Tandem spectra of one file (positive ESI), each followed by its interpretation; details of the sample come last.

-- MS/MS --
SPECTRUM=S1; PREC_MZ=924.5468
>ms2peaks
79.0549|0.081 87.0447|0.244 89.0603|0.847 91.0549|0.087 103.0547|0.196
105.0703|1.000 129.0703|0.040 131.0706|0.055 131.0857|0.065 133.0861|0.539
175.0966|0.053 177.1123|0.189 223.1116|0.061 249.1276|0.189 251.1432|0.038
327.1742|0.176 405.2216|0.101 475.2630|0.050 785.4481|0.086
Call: By mass alone: 133.0861 C6H13O3+, 131.0857 C10H11+, 131.0706 C6H11O3+, 105.0703 C8H9+, 103.0547 C8H7+, 91.0549 C7H7+, 89.0603 C4H9O2+, 87.0447 C4H7O2+. Commonly read as 133.0861 (polyethylene glycol unit), 89.0603 (polyethylene glycol unit), though other structures fit. Formula: undetermined. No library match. Energy setting: 27.5.

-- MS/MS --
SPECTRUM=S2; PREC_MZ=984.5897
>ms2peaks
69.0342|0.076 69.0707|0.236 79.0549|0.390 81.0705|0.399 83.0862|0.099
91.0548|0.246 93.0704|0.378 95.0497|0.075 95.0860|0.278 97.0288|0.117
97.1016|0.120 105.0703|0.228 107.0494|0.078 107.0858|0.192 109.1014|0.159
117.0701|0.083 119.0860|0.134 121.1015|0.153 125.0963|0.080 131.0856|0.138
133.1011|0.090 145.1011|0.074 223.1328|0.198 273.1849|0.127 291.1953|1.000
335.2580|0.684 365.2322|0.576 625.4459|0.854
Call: By mass alone: 145.1011 C11H13+, 133.1011 C10H13+, 131.0856 C10H11+, 125.0963 C8H13O+, 121.1015 C9H13+, 119.0860 C9H11+, 117.0701 C9H9+, 109.1014 C8H13+, 107.0858 C8H11+, 107.0494 C7H7O+, 105.0703 C8H9+, 97.1016 C7H13+, 97.0288 C5H5O2+, 95.0860 C7H11+, 95.0497 C6H7O+, 93.0704 C7H9+, 91.0548 C7H7+, 83.0862 C6H11+, 81.0705 C6H9+, 79.0549 C6H7+. Commonly read as 91.0548 (benzyl or tropylium), though other structures fit. Formula: undetermined. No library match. Energy setting: 27.5.

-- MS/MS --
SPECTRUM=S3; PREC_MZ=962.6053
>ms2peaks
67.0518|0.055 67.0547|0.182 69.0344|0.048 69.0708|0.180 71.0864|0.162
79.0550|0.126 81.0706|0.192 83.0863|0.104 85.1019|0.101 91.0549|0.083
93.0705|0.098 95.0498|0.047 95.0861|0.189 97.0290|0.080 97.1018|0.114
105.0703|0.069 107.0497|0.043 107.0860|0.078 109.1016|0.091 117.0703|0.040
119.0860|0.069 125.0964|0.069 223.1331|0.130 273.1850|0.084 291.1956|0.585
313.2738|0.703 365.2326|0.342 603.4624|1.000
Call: Tentative composition C49H88NO17+. Energy setting: 27.5.
Annotated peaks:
  603.4624 C37H63O6+
  365.2326 C21H33O5+
  313.2738 C19H37O3+
  291.1956 C18H27O3+
  273.1850 C18H25O2+
  223.1331 C13H19O3+
  125.0964 C8H13O+
  119.0860 C9H11+
  117.0703 C9H9+
  109.1016 C8H13+
  107.0860 C8H11+
  107.0497 C7H7O+
  105.0703 C8H9+
  97.1018 C7H13+
  97.0290 C5H5O2+
  95.0861 C7H11+
  95.0498 C6H7O+
  93.0705 C7H9+
  91.0549 C7H7+
  85.1019 C6H13+
  83.0863 C6H11+
  81.0706 C6H9+
  79.0550 C6H7+
  71.0864 C5H11+
  69.0708 C5H9+
  69.0344 C4H5O+
  67.0547 C5H7+

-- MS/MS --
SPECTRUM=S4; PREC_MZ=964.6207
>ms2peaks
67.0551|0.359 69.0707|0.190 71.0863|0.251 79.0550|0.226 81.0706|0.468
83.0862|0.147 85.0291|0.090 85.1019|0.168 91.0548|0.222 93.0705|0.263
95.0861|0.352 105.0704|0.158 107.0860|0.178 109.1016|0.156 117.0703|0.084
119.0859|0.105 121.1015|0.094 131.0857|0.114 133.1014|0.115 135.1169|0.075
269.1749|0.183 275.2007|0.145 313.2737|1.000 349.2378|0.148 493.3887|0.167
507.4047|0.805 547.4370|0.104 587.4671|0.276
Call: By mass alone: 135.1169 C10H15+, 133.1014 C10H13+, 131.0857 C10H11+, 121.1015 C9H13+, 119.0859 C9H11+, 117.0703 C9H9+, 109.1016 C8H13+, 107.0860 C8H11+, 105.0704 C8H9+, 95.0861 C7H11+, 93.0705 C7H9+, 91.0548 C7H7+, 85.1019 C6H13+. Commonly read as 91.0548 (benzyl or tropylium), though other structures fit. Formula: undetermined. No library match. Energy setting: 27.5.

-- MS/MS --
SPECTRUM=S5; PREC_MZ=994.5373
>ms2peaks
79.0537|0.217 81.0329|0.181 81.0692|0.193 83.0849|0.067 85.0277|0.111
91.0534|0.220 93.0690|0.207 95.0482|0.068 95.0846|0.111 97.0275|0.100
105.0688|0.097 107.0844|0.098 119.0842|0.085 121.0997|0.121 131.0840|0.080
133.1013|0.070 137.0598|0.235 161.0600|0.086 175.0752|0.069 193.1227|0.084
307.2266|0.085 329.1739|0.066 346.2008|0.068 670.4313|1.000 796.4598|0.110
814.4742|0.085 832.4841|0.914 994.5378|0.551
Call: Tentative composition C51H80NO18+. Energy setting: 27.5.
Annotated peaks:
  994.5378 precursor
  814.4742 C45H68NO12+ (C6H12O6 lost)
  796.4598 C42H68O14+•
  670.4313 C39H60NO8+
  307.2266 C19H31O3+
  193.1227 C12H17O2+
  175.0752 C11H11O2+
  161.0600 C10H9O2+
  137.0598 C8H9O2+
  133.1013 C10H13+
  85.0277 C4H5O2+
  83.0849 C6H11+
  81.0692 C6H9+
  81.0329 C5H5O+
  79.0537 C6H7+

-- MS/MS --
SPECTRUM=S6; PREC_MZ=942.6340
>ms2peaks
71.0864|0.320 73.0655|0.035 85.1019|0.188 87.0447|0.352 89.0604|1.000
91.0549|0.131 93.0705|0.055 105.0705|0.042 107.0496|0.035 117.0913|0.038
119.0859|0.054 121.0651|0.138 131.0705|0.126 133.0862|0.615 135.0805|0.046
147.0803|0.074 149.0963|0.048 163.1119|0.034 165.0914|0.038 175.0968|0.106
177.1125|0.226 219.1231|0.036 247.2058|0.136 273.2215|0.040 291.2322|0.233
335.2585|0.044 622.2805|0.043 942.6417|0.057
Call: Tentatively CCCCCCCCCc1ccc(OCCOCCOCCOCCOCCOCCOCCOCCOCCOCCOCCOCCOCCOCCOCCOCCO)cc1 or a related isomer (C47H88O17, [M+NH4]+). Energy setting: 27.5.
Structure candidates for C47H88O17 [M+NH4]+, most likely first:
  CCCCCCCCCc1ccc(OCCOCCOCCOCCOCCOCCOCCOCCOCCOCCOCCOCCOCCOCCOCCOCCO)cc1, p=37%
  CCCCCCC(C)(C)c1ccc(OCCOCCOCCOCCOCCOCCOCCOCCOCCOCCOCCOCCOCCOCCOCCOCCO)cc1, p=7%
  CCCCCC(C)(CC)c1ccc(OCCOCCOCCOCCOCCOCCOCCOCCOCCOCCOCCOCCOCCOCCOCCOCCO)cc1, p=6%
  CCCC(C)(CC(C)C)c1ccc(OCCOCCOCCOCCOCCOCCOCCOCCOCCOCCOCCOCCOCCOCCOCCOCCO)cc1, p=6%
  other, p=44%
Annotated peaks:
  942.6417 precursor
  335.2585 C21H35O3+
  291.2322 C19H31O2+
  273.2215 C19H29O+
  247.2058 C17H27O+
  177.1125 C8H17O4+
  175.0968 C8H15O4+
  149.0963 C10H13O+
  147.0803 C10H11O+
  135.0805 C9H11O+
  133.0862 C6H13O3+
  131.0705 C6H11O3+
  121.0651 C8H9O+
  119.0859 C9H11+
  105.0705 C8H9+
  93.0705 C7H9+
  91.0549 C7H7+
  89.0604 C4H9O2+
  87.0447 C4H7O2+
  85.1019 C6H13+
  71.0864 C5H11+

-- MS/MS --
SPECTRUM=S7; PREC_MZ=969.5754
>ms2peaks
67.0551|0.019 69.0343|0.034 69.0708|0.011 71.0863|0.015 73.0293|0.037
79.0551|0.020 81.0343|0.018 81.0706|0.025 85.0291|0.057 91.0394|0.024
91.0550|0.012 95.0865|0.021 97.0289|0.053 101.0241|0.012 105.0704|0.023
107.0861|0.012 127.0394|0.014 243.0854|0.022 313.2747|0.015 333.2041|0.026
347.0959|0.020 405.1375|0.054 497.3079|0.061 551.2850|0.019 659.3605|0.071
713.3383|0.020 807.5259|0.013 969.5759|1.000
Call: C49H86NaO17+; most likely C49H86O17 as [M+Na]+. No structure assigned. Energy setting: 27.5.
Annotated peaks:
  969.5759 precursor
  807.5259 C43H76NaO12+ (C6H10O5 lost)
  713.3383 C33H54NaO15+
  405.1375 C15H26NaO11+
  347.0959 C12H20NaO10+
  333.2041 C18H30NaO4+
  313.2747 C19H37O3+
  243.0854 C9H16NaO6+
  127.0394 C6H7O3+
  107.0861 C8H11+
  105.0704 C8H9+
  101.0241 C4H5O3+
  97.0289 C5H5O2+
  95.0865 C7H11+
  91.0550 C7H7+
  91.0394 C3H7O3+
  85.0291 C4H5O2+
  81.0706 C6H9+
  81.0343 C5H5O+
  79.0551 C6H7+
  73.0293 C3H5O2+
  71.0863 C5H11+
  69.0708 C5H9+
  69.0343 C4H5O+
  67.0551 C5H7+

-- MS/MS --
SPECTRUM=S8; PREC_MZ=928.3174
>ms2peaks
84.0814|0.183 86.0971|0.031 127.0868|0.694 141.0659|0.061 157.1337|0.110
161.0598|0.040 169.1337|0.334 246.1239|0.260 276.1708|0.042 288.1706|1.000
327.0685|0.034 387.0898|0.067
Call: By mass alone: 169.1337 C9H17N2O+, 157.1337 C8H17N2O+, 141.0659 C6H9N2O2+, 127.0868 C6H11N2O+, 84.0814 C5H10N+. Commonly read as 84.0814 (lysine or pipecolate immonium), though other structures fit. Formula: undetermined. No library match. Energy setting: 27.5.

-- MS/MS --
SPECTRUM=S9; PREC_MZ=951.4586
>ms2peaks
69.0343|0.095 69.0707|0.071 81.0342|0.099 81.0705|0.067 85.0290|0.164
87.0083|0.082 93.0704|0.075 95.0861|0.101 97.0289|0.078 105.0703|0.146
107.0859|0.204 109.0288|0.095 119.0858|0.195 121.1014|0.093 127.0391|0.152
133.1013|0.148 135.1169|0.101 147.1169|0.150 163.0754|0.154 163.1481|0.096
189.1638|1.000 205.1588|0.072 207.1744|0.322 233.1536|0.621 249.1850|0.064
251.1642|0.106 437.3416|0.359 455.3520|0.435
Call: By mass alone: 163.1481 C12H19+, 147.1169 C11H15+, 135.1169 C10H15+, 133.1013 C10H13+, 127.0391 C6H7O3+, 121.1014 C9H13+, 119.0858 C9H11+, 109.0288 C6H5O2+, 107.0859 C8H11+, 105.0703 C8H9+, 97.0289 C5H5O2+, 95.0861 C7H11+, 93.0704 C7H9+, 87.0083 C3H3O3+, 85.0290 C4H5O2+, 81.0705 C6H9+, 81.0342 C5H5O+. Formula: undetermined. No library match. Energy setting: 27.5.

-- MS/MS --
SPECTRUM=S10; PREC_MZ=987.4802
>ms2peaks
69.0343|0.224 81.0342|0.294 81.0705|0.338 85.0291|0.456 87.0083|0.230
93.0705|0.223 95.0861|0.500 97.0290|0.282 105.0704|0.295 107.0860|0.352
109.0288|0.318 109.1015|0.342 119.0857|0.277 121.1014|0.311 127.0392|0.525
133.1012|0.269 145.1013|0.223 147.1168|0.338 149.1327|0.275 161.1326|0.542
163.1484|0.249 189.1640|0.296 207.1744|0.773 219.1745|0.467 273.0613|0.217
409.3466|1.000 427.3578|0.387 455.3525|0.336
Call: Tentative composition C48H75O21+. Energy setting: 27.5.
Annotated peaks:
  455.3525 C30H47O3+
  427.3578 C29H47O2+
  409.3466 C29H45O+
  273.0613 C11H13O8+
  219.1745 C15H23O+
  207.1744 C14H23O+
  189.1640 C14H21+
  163.1484 C12H19+
  161.1326 C12H17+
  149.1327 C11H17+
  147.1168 C11H15+
  145.1013 C11H13+
  133.1012 C10H13+
  127.0392 C6H7O3+
  121.1014 C9H13+
  119.0857 C9H11+
  109.1015 C8H13+
  109.0288 C6H5O2+
  107.0860 C8H11+
  105.0704 C8H9+
  97.0290 C5H5O2+
  95.0861 C7H11+
  93.0705 C7H9+
  87.0083 C3H3O3+
  85.0291 C4H5O2+
  81.0705 C6H9+
  81.0342 C5H5O+
  69.0343 C4H5O+

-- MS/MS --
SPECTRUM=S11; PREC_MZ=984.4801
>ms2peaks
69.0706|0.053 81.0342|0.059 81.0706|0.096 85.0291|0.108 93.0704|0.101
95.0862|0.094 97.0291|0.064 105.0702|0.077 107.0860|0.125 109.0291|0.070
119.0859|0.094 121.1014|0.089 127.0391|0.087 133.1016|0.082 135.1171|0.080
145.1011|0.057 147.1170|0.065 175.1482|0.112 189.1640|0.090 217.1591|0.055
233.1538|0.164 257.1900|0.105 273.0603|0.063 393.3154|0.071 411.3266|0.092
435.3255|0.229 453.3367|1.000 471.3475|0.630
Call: Tentative composition C48H74NO20+. Energy setting: 27.5.
Annotated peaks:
  471.3475 C30H47O4+
  453.3367 C30H45O3+
  435.3255 C30H43O2+
  411.3266 C28H43O2+
  393.3154 C28H41O+
  273.0603 C11H13O8+
  257.1900 C18H25O+
  233.1538 C15H21O2+
  217.1591 C15H21O+
  189.1640 C14H21+
  175.1482 C13H19+
  147.1170 C11H15+
  145.1011 C11H13+
  135.1171 C10H15+
  133.1016 C10H13+
  127.0391 C6H7O3+
  121.1014 C9H13+
  119.0859 C9H11+
  109.0291 C6H5O2+
  107.0860 C8H11+
  105.0702 C8H9+
  97.0291 C5H5O2+
  95.0862 C7H11+
  93.0704 C7H9+
  85.0291 C4H5O2+
  81.0706 C6H9+
  81.0342 C5H5O+
  69.0706 C5H9+

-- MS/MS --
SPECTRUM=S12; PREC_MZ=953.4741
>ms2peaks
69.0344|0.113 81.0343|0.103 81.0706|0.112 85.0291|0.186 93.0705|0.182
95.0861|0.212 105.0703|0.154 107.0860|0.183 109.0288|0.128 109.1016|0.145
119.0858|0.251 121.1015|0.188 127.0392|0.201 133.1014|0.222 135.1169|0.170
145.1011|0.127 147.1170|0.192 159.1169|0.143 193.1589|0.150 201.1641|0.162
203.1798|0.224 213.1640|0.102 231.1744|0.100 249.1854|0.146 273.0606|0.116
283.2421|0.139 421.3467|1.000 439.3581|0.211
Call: By mass alone: 159.1169 C12H15+, 147.1170 C11H15+, 145.1011 C11H13+, 135.1169 C10H15+, 133.1014 C10H13+, 127.0392 C6H7O3+, 121.1015 C9H13+, 119.0858 C9H11+, 109.1016 C8H13+, 109.0288 C6H5O2+, 107.0860 C8H11+, 105.0703 C8H9+, 95.0861 C7H11+, 93.0705 C7H9+, 85.0291 C4H5O2+. Formula: undetermined. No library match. Energy setting: 27.5.

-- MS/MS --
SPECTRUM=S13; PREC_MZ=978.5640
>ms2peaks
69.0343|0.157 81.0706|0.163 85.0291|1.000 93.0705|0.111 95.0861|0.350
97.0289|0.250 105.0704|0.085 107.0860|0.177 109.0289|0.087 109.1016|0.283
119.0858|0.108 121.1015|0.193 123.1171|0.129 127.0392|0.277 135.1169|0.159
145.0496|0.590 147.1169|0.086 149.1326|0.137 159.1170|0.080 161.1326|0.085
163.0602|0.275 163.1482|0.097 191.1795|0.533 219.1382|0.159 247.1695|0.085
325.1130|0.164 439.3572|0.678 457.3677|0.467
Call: Tentative composition C48H84NO19+. Energy setting: 27.5.
Structure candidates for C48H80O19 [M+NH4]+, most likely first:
  CC(CCC(OC1OC(COC2OC(CO)C(O)C(O)C2O)C(O)C(O)C1OC1OC(CO)C(O)C(O)C1O)C(C)(C)O)C1CCC2(C)C3CC=C4C(CCC(=O)C4(C)C)C3(C)C(O)CC12C, p=11%
  other, p=89%
Annotated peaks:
  457.3677 C30H49O3+
  439.3572 C30H47O2+
  325.1130 C12H21O10+
  247.1695 C16H23O2+
  219.1382 C14H19O2+
  191.1795 C14H23+
  163.1482 C12H19+
  163.0602 C6H11O5+
  161.1326 C12H17+
  159.1170 C12H15+
  149.1326 C11H17+
  147.1169 C11H15+
  145.0496 C6H9O4+
  135.1169 C10H15+
  127.0392 C6H7O3+
  123.1171 C9H15+
  121.1015 C9H13+
  119.0858 C9H11+
  109.1016 C8H13+
  109.0289 C6H5O2+
  107.0860 C8H11+
  105.0704 C8H9+
  97.0289 C5H5O2+
  95.0861 C7H11+
  93.0705 C7H9+
  85.0291 C4H5O2+
  81.0706 C6H9+
  69.0343 C4H5O+

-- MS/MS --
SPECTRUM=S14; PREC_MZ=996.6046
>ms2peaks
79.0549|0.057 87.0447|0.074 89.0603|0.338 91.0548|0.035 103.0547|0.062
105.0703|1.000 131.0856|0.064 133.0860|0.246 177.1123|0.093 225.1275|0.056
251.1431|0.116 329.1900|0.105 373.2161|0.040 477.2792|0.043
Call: By mass alone: 133.0860 C6H13O3+, 131.0856 C10H11+, 105.0703 C8H9+, 103.0547 C8H7+, 89.0603 C4H9O2+, 87.0447 C4H7O2+, 79.0549 C6H7+. Commonly read as 133.0860 (polyethylene glycol unit), 89.0603 (polyethylene glycol unit), though other structures fit. Formula: undetermined. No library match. Energy setting: 27.5.

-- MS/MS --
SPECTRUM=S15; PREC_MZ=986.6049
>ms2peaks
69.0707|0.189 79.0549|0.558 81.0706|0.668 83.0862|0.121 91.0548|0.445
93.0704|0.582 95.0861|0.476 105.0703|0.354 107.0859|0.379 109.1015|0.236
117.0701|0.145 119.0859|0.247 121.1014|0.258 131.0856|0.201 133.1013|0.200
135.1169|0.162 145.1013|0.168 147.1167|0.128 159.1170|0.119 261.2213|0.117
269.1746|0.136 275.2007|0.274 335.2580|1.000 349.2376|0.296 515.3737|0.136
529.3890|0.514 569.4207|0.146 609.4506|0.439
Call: By mass alone: 159.1170 C12H15+, 147.1167 C11H15+, 145.1013 C11H13+, 135.1169 C10H15+, 133.1013 C10H13+, 131.0856 C10H11+, 121.1014 C9H13+, 119.0859 C9H11+, 117.0701 C9H9+, 109.1015 C8H13+, 107.0859 C8H11+, 105.0703 C8H9+, 95.0861 C7H11+, 93.0704 C7H9+, 91.0548 C7H7+, 83.0862 C6H11+, 81.0706 C6H9+. Commonly read as 91.0548 (benzyl or tropylium), though other structures fit. Formula: undetermined. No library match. Energy setting: 27.5.

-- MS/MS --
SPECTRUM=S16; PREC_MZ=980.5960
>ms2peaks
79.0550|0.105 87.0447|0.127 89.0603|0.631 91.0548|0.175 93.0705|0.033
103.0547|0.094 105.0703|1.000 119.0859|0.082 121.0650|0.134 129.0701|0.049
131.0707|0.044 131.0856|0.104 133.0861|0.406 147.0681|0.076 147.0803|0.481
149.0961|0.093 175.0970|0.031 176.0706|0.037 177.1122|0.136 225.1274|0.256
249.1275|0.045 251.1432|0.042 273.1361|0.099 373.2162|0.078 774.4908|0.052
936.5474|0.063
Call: By mass alone: 149.0961 C10H13O+, 133.0861 C6H13O3+, 131.0856 C10H11+, 121.0650 C8H9O+, 119.0859 C9H11+, 105.0703 C8H9+, 103.0547 C8H7+, 91.0548 C7H7+, 89.0603 C4H9O2+, 87.0447 C4H7O2+. Commonly read as 133.0861 (polyethylene glycol unit), 91.0548 (benzyl or tropylium), 89.0603 (polyethylene glycol unit), though other structures fit. Formula: undetermined. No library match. Energy setting: 27.5.

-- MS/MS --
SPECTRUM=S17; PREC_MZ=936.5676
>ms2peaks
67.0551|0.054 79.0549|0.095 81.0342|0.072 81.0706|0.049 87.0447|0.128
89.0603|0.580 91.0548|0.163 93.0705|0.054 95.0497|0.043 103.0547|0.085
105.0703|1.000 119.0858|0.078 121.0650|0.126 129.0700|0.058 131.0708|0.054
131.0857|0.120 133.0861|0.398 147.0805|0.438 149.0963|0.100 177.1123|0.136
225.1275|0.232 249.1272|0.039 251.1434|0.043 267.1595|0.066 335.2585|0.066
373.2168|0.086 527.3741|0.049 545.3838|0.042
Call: Tentative composition C50H82NO15+. Energy setting: 27.5.
Annotated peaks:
  545.3838 C33H53O6+
  527.3741 C33H51O5+
  373.2168 C26H29O2+
  335.2585 C21H35O3+
  267.1595 C15H23O4+
  251.1434 C18H19O+
  225.1275 C16H17O+
  177.1123 C8H17O4+
  149.0963 C10H13O+
  147.0805 C10H11O+
  133.0861 C6H13O3+
  131.0857 C10H11+
  131.0708 C6H11O3+
  129.0700 C10H9+
  121.0650 C8H9O+
  119.0858 C9H11+
  105.0703 C8H9+
  103.0547 C8H7+
  95.0497 C6H7O+
  93.0705 C7H9+
  91.0548 C7H7+
  89.0603 C4H9O2+
  87.0447 C4H7O2+
  81.0706 C6H9+
  81.0342 C5H5O+
  79.0549 C6H7+
  67.0551 C5H7+

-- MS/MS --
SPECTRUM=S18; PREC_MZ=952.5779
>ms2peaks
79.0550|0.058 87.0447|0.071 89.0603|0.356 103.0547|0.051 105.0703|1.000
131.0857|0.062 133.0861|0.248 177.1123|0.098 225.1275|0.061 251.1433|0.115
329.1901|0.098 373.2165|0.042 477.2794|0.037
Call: By mass alone: 133.0861 C6H13O3+, 131.0857 C10H11+, 105.0703 C8H9+, 103.0547 C8H7+, 89.0603 C4H9O2+, 87.0447 C4H7O2+. Commonly read as 133.0861 (polyethylene glycol unit), 89.0603 (polyethylene glycol unit), though other structures fit. Formula: undetermined. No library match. Energy setting: 27.5.

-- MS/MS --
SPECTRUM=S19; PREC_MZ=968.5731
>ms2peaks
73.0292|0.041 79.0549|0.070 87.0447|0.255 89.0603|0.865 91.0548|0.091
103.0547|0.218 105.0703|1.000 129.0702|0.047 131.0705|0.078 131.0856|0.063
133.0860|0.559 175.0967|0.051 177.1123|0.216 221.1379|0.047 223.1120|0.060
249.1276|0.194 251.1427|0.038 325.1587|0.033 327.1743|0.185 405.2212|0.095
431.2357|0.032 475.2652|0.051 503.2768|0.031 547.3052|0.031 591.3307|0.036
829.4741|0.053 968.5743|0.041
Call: By mass alone: 133.0860 C6H13O3+, 131.0856 C10H11+, 131.0705 C6H11O3+, 105.0703 C8H9+, 103.0547 C8H7+, 91.0548 C7H7+, 89.0603 C4H9O2+, 87.0447 C4H7O2+, 79.0549 C6H7+. Commonly read as 133.0860 (polyethylene glycol unit), 89.0603 (polyethylene glycol unit), though other structures fit. Formula: undetermined. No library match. Energy setting: 27.5.

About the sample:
Source given for the study: Adiantum capillus-veneris
Acquired on: Q Exactive
Data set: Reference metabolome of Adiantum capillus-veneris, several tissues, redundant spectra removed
